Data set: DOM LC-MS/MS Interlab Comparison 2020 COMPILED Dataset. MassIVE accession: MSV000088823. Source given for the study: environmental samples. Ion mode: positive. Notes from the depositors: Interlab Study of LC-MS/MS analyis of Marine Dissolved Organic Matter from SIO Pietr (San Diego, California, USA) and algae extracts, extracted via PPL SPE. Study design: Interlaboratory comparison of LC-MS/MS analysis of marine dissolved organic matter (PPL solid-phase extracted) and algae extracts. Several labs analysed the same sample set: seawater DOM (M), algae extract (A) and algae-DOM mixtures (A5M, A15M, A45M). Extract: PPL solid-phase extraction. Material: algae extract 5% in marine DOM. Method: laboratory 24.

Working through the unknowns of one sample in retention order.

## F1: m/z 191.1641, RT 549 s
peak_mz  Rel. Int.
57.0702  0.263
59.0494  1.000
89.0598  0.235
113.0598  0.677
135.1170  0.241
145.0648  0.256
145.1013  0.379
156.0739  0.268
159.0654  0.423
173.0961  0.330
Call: Best ion formula, uncertain: C10H23O3+.

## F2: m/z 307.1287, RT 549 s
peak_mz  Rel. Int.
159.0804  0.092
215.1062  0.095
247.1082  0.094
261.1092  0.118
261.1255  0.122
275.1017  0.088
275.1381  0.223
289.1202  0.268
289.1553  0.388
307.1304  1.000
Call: The ion is C15H19N2O5+. A better scan would help confirm this.

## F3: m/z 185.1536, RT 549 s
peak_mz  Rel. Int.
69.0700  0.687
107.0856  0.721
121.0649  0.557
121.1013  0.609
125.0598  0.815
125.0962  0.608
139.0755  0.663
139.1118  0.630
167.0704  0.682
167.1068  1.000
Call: Ion C11H21O2+, likely [M+H]+ of C11H20O2; structure open. Confidence 0.98.
Peak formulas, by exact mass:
139.1118 = C9H15O+
125.0962 = C8H13O+
121.1013 = C9H13+
107.0856 = C8H11+
69.0700 = C5H9+

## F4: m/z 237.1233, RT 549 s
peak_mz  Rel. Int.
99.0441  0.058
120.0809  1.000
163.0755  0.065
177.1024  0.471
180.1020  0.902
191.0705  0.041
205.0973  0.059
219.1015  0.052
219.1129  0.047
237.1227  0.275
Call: Likely methyl (2S)-2-[(2-aminoacetyl)amino]-3-phenylpropanoate, COC(=O)C(Cc1ccccc1)NC(=O)CN or a close isomer (C12H16N2O3, [M+H]+). Class: Carboxylic acids and derivatives. Confidence 0.73.
Peak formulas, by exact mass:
237.1227 = C12H17N2O3+ (precursor)
219.1129 = C12H15N2O2+
205.0973 = C11H13N2O2+
191.0705 = C11H11O3+
180.1020 = C10H14NO2+
177.1024 = C10H13N2O+
163.0755 = C10H11O2+
120.0809 = C8H10N+
99.0441 = C5H7O2+
Possible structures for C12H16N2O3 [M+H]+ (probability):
methyl (2S)-2-[(2-aminoacetyl)amino]-3-phenylpropanoate, COC(=O)C(Cc1ccccc1)NC(=O)CN: 0.73
not listed: 0.27

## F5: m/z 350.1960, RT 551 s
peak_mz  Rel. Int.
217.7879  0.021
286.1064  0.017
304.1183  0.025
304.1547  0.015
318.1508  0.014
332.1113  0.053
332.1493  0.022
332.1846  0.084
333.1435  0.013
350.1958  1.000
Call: Best ion formula, uncertain: C19H28NO5+.

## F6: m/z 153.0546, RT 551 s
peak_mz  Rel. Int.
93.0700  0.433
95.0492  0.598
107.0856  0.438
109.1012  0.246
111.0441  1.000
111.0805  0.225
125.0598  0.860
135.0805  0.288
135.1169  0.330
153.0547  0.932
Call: Ion C8H9O3+, likely [M+H]+ of C8H8O3; structure open. Confidence 0.75.
Peak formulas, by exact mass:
153.0547 = C8H9O3+ (precursor)
125.0598 = C7H9O2+
111.0441 = C6H7O2+
95.0492 = C6H7O+

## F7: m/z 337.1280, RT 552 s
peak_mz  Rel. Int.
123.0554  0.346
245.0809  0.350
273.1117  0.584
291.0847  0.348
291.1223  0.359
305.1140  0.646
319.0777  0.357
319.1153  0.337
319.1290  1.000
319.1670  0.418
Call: Best ion formula, uncertain: C17H21O7+. Confidence 0.75.
Peak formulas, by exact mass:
291.1223 = C16H19O5+
273.1117 = C16H17O4+
245.0809 = C14H13O4+

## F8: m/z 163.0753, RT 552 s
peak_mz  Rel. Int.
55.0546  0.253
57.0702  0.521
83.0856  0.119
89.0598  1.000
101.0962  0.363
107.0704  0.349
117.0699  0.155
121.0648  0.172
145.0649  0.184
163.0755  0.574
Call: The ion is C10H11O2+.

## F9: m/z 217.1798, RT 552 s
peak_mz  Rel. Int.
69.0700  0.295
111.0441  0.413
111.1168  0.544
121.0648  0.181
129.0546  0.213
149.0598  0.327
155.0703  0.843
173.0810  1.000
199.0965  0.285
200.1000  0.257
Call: Ion C12H25O3+, likely [M+H]+ of C12H24O3; structure open.

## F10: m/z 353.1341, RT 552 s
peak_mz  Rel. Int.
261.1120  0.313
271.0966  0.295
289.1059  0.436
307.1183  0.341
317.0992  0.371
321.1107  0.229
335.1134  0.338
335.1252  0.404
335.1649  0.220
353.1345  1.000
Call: Best ion formula, uncertain: C16H21N2O7+. This spectrum alone may not be enough to confirm it. Confidence 0.73.
Peak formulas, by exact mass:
353.1345 = C16H21N2O7+ (precursor)
261.1120 = C15H17O4+

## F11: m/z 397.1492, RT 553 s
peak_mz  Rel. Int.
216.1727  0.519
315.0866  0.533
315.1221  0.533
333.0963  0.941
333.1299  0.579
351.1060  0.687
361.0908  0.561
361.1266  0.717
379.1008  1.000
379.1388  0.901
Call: Ion C19H25O9+, likely [M+H]+ of C19H24O9; structure open. Confidence 0.96.
Peak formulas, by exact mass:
379.1388 = C19H23O8+
333.0963 = C17H17O7+
315.1221 = C18H19O5+
315.0866 = C17H15O6+

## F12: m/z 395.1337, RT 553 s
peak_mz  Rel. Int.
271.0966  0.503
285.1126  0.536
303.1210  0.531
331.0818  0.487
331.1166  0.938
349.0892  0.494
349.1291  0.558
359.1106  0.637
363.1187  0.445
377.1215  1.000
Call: Losses from the precursor: CH2O2 to 349.1291. No formula scored well. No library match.

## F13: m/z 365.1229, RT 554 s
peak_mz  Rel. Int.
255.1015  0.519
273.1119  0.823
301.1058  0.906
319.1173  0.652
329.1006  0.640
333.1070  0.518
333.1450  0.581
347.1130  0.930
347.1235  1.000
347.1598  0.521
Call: Ion C18H21O8+, likely [M+H]+ of C18H20O8; structure open. Confidence 0.83.
Peak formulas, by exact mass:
347.1130 = C18H19O7+
319.1173 = C17H19O6+
273.1119 = C16H17O4+
255.1015 = C16H15O3+

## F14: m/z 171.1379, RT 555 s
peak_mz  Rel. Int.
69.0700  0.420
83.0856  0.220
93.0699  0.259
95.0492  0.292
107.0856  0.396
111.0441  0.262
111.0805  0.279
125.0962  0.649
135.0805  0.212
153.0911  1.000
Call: Ion C10H19O2+, likely [M+H]+ of C10H18O2; structure open. Confidence 0.98.
Peak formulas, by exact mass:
125.0962 = C8H13O+
111.0805 = C7H11O+
107.0856 = C8H11+
93.0699 = C7H9+
83.0856 = C6H11+
69.0700 = C5H9+

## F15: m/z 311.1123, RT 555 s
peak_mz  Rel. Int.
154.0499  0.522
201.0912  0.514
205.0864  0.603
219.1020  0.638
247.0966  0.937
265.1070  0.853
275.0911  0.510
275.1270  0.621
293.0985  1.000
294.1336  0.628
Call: Ion C15H19O7+, likely [M+H]+ of C15H18O7; structure open. Confidence 0.76.
Peak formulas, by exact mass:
275.0911 = C15H15O5+
265.1070 = C14H17O5+
247.0966 = C14H15O4+
219.1020 = C13H15O3+
205.0864 = C12H13O3+
201.0912 = C13H13O2+

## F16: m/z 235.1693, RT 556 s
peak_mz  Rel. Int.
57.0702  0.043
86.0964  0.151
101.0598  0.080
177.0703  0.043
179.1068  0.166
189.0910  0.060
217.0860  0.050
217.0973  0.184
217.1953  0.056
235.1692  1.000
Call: Losses from the precursor: C4H8 to 179.1068. Small ions: 101.0598 C5H9O2+, 86.0964 C5H12N+, 57.0702 C4H9+. No formula scored well. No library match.

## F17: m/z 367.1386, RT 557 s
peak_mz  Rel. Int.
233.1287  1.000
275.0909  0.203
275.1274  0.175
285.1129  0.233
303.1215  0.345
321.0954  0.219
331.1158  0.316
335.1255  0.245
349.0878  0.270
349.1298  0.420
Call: Ion C18H23O8+, likely [M+H]+ of C18H22O8; structure open.

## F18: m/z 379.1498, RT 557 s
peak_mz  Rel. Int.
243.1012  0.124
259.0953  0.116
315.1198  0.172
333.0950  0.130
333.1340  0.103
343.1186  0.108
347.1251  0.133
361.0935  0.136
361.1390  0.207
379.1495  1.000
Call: Losses from the precursor: H2O to 361.1390. No formula scored well. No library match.

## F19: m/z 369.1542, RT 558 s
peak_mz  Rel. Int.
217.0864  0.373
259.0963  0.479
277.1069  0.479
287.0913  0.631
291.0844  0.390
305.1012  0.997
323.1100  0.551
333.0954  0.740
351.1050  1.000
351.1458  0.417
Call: Ion C18H25O8+, likely [M+H]+ of C18H24O8; structure open. Confidence 0.94.
Peak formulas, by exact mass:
305.1012 = C16H17O6+
287.0913 = C16H15O5+
277.1069 = C15H17O5+
259.0963 = C15H15O4+
217.0864 = C13H13O3+

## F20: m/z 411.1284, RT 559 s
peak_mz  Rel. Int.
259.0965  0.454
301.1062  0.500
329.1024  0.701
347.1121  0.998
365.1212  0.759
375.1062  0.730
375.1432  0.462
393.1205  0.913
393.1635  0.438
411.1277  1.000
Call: Ion C19H23O10+, likely [M+H]+ of C19H22O10; structure open. Confidence 0.88.
Peak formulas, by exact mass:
411.1277 = C19H23O10+ (precursor)
347.1121 = C18H19O7+
329.1024 = C18H17O6+
259.0965 = C15H15O4+

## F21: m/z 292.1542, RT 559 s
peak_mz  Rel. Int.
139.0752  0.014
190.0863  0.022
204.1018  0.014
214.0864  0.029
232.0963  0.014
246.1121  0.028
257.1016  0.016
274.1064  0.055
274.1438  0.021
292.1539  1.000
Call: The ion is C16H22NO4+. Confidence 0.99.
Peak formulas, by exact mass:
292.1539 = C16H22NO4+ (precursor)
274.1438 = C16H20NO3+
246.1121 = C14H16NO3+
232.0963 = C13H14NO3+
214.0864 = C13H12NO2+
204.1018 = C12H14NO2+
190.0863 = C11H12NO2+
139.0752 = C8H11O2+

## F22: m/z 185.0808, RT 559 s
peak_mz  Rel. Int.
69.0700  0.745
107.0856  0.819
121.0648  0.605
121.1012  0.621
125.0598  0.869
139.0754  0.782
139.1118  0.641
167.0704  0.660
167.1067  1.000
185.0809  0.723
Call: Ion C9H13O4+, likely [M+H]+ of C9H12O4; structure open. Confidence 0.98.
Peak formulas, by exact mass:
185.0809 = C9H13O4+ (precursor)
167.0704 = C9H11O3+
139.0754 = C8H11O2+
125.0598 = C7H9O2+
121.0648 = C8H9O+
107.0856 = C8H11+
69.0700 = C5H9+
Possible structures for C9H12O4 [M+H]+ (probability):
Vanylglycol, COc1cc(C(O)CO)ccc1O: 0.29
not listed: 0.71

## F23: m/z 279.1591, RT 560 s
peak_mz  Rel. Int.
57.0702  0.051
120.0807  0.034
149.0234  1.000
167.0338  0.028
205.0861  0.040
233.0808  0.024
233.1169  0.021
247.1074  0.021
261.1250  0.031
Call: [M+H]+ of C16H22O4; a weak lead is Dibutyl phthalate, CCCCOC(=O)c1ccccc1C(=O)OCCCC or something close to it. Confidence 0.52.
Peak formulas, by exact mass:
205.0861 = C12H13O3+
149.0234 = C8H5O3+
57.0702 = C4H9+
Possible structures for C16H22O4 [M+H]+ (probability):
Dibutyl phthalate, CCCCOC(=O)c1ccccc1C(=O)OCCCC: 0.24
Octyl hydrogen phthalate, CCCCCCCCOC(=O)c1ccccc1C(=O)O: 0.09
Diisobutyl phthalate, CC(C)COC(=O)c1ccccc1C(=O)OCC(C)C: 0.05
Butyl isobutyl phthalate, CCCCOC(=O)c1ccccc1C(=O)OCC(C)C: 0.05
not listed: 0.57

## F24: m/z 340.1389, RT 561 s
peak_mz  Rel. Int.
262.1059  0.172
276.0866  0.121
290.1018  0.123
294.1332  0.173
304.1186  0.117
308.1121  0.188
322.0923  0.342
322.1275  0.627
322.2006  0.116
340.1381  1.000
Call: The ion is C16H22NO7+. A better scan would help confirm this.

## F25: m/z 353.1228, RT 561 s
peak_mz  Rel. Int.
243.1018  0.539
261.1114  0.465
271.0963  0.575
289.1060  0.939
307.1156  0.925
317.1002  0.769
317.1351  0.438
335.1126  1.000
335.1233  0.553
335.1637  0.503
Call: Ion C17H21O8+, likely [M+H]+ of C17H20O8; structure open. Confidence 0.90.
Peak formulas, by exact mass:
335.1126 = C17H19O7+
271.0963 = C16H15O4+
261.1114 = C15H17O4+
243.1018 = C15H15O3+

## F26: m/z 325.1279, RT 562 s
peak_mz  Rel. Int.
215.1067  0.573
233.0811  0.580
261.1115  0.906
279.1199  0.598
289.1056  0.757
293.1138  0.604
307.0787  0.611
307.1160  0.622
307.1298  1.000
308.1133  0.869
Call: Ion C16H21O7+, likely [M+H]+ of C16H20O7; structure open. Confidence 0.90.
Peak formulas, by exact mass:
261.1115 = C15H17O4+
233.0811 = C13H13O4+
215.1067 = C14H15O2+

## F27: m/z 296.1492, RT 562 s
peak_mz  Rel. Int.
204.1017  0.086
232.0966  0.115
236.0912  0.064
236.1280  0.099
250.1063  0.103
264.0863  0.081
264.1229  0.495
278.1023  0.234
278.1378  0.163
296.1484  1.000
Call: Ion C15H22NO5+, likely [M+H]+ of C15H21NO5; structure open. Confidence 0.88.
Peak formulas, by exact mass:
296.1484 = C15H22NO5+ (precursor)
264.1229 = C14H18NO4+
236.1280 = C13H18NO3+
236.0912 = C12H14NO4+
232.0966 = C13H14NO3+
204.1017 = C12H14NO2+

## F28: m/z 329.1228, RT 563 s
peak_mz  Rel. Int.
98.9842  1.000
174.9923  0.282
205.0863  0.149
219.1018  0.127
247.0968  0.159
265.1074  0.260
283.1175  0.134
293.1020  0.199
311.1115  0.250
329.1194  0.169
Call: Ion C15H21O8+, likely [M+H]+ of C15H20O8; structure open. Confidence 0.87.
Peak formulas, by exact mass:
329.1194 = C15H21O8+ (precursor)
293.1020 = C15H17O6+
283.1175 = C14H19O6+
265.1074 = C14H17O5+
247.0968 = C14H15O4+
219.1018 = C13H15O3+
205.0863 = C12H13O3+
Possible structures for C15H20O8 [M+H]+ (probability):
Anisatin, CC1CC(O)C2(O)C13CC(OC(=O)C3O)C(C)(O)C21COC1=O: 0.09
CC1CC(O)C2(O)C13CC(OC(=O)C3O)C1(O)C(=O)OCC12C: 0.04
not listed: 0.87

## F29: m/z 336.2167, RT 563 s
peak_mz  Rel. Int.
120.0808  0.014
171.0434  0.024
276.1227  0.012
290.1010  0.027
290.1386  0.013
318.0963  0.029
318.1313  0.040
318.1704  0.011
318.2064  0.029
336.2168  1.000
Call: Best ion formula, uncertain: C19H30NO4+. A better scan would help confirm this.

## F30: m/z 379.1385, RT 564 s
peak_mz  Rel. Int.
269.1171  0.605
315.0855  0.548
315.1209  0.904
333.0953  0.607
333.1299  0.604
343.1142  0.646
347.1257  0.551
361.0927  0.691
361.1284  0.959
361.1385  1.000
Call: Best ion formula, uncertain: C19H23O8+. Confidence 0.80.
Peak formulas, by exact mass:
361.1284 = C19H21O7+
269.1171 = C17H17O3+
